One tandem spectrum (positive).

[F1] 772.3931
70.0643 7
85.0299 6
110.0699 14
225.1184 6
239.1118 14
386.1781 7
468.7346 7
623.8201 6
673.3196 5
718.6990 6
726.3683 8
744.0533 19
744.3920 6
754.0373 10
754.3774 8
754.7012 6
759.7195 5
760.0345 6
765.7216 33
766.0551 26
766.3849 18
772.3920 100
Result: Losses from the precursor: H2O to 754.3774. Fragments with one fitting formula: 70.0643 C4H8N+. No confident formula. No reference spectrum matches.

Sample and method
Organism: Homo sapiens
Mass spectrometer: 6545 Q-TOF LC/MS
Data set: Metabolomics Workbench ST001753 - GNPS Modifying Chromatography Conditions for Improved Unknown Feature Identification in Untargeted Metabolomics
Keywords: GNPS
MassIVE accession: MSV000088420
